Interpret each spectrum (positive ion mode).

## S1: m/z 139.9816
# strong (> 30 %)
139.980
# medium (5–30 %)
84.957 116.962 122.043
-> Reads as inorganic or metal-containing ion. This scan alone may not settle the call. Retention time: 2.3 min.

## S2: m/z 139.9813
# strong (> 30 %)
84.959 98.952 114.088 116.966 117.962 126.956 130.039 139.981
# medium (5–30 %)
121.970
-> Reads as inorganic or metal-containing ion. This scan alone may not settle the call. Retention time: 1.9 min.

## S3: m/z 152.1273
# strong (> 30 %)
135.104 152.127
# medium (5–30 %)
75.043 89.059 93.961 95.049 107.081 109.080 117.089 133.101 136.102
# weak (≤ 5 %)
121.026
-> Composition C6H18NO3+; not identified further. This scan alone may not settle the call. Retention time: 1.0 min.

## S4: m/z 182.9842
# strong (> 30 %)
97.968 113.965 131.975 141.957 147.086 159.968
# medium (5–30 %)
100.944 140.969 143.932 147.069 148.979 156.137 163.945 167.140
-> Reads as inorganic or metal-containing ion. This scan alone may not settle the call. Retention time: 1.0 min.

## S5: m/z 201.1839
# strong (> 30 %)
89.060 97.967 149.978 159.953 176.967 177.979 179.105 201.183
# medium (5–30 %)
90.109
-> Best ion formula, uncertain: C12H25O2+. This scan alone may not settle the call. Some main peaks are unassigned, so the spectrum may be mixed. Retention time: 2.1 min.

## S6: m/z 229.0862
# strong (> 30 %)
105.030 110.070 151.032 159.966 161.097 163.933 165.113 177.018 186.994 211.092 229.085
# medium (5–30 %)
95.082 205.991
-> Composition C14H13O3+; not identified further. This scan alone may not settle the call. Some main peaks are unassigned, so the spectrum may be mixed. Retention time: 2.9 min.

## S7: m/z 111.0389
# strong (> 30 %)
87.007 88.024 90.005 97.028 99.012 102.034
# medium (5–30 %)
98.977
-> Unknown. Retention time: 1.2 min.

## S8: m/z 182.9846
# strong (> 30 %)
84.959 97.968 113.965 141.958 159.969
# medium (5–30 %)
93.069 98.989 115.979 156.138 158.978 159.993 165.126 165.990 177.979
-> Reads as inorganic or metal-containing ion. Retention time: 1.0 min.

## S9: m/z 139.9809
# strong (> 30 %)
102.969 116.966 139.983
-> Reads as inorganic or metal-containing ion. This scan alone may not settle the call. Retention time: 2.6 min.

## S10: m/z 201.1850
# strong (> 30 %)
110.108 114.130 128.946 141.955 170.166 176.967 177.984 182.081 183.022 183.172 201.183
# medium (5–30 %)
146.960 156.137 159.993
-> Best ion formula, uncertain: C12H25O2+. Some main peaks are unassigned, so the spectrum may be mixed. Retention time: 2.0 min.

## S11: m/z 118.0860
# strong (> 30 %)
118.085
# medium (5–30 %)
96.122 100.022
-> Best ion formula, uncertain: C5H12NO2+. This scan alone may not settle the call. Retention time: 2.1 min.

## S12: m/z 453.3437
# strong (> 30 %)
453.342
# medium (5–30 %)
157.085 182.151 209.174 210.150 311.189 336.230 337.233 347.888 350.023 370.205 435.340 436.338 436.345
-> Not annotated. Retention time: 3.0 min.

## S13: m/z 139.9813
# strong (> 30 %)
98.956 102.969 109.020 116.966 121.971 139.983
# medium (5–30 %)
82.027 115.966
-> Reads as inorganic or metal-containing ion. This scan alone may not settle the call. Retention time: 2.4 min.

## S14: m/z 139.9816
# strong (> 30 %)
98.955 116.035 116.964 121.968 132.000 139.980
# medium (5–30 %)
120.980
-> Reads as inorganic or metal-containing ion. This scan alone may not settle the call. Retention time: 2.4 min.

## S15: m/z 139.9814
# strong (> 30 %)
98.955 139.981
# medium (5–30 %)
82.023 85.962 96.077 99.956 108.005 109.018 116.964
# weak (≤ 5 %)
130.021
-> Reads as inorganic or metal-containing ion. This scan alone may not settle the call. Retention time: 2.6 min.

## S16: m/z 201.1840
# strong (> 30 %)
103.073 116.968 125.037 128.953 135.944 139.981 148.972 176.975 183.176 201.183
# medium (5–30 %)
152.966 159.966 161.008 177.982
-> Best ion formula, uncertain: C12H25O2+. This scan alone may not settle the call. Some main peaks are unassigned, so the spectrum may be mixed. Retention time: 2.3 min.

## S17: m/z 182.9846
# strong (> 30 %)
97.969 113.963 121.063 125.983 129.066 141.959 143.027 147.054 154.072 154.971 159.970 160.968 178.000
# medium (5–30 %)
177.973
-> Reads as inorganic or metal-containing ion. This scan alone may not settle the call. Retention time: 0.9 min.

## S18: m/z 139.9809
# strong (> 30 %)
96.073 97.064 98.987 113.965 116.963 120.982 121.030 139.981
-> Reads as inorganic or metal-containing ion. This scan alone may not settle the call. Retention time: 2.1 min.

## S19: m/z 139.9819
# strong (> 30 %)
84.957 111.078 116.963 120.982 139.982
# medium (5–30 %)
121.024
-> Reads as inorganic or metal-containing ion. This scan alone may not settle the call. Retention time: 1.8 min.

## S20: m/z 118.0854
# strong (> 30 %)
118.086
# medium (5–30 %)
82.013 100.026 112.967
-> Best ion formula, uncertain: C5H12NO2+. This scan alone may not settle the call. Retention time: 2.7 min.

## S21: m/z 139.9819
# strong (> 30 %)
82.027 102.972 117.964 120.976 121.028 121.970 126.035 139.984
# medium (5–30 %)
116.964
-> Reads as inorganic or metal-containing ion. This scan alone may not settle the call. Retention time: 2.0 min.

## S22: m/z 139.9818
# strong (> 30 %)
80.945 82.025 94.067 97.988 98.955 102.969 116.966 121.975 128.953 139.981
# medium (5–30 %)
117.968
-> Reads as inorganic or metal-containing ion. This scan alone may not settle the call. Retention time: 2.4 min.

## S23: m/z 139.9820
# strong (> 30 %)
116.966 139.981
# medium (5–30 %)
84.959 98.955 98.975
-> Reads as inorganic or metal-containing ion. This scan alone may not settle the call. Retention time: 2.1 min.

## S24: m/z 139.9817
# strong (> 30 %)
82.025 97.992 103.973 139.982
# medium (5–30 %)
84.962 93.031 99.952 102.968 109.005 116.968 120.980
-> Reads as inorganic or metal-containing ion. This scan alone may not settle the call. Retention time: 1.8 min.

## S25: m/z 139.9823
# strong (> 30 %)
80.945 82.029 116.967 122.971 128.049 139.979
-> Reads as inorganic or metal-containing ion. This scan alone may not settle the call. Retention time: 2.3 min.

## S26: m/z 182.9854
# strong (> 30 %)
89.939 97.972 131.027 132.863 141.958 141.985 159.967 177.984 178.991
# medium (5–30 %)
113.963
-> Reads as inorganic or metal-containing ion. This scan alone may not settle the call. Retention time: 2.3 min.

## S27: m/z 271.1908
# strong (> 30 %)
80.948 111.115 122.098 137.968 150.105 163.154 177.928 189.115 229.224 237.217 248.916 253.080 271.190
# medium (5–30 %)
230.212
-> Small ions: 163.154 C6H19N4O+, 122.098 C8H12N+. Retention time: 1.9 min.

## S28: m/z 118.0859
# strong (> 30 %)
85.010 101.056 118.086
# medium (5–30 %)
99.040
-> Best ion formula, uncertain: C5H12NO2+. Retention time: 1.4 min.

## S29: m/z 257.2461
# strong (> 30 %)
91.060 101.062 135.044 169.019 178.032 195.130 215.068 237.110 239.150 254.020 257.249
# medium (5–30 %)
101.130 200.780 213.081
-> Best ion formula, uncertain: C16H33O2+. This scan alone may not settle the call. Some main peaks are unassigned, so the spectrum may be mixed. Retention time: 2.7 min.

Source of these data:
Study organism: Homo sapiens
Acquired on: maXis
Study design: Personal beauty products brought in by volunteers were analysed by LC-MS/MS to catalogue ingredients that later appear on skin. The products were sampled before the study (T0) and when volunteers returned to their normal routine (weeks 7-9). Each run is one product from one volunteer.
Method: UPLC-Q-TOF maXis positive mode
Material: personal beauty product
Study: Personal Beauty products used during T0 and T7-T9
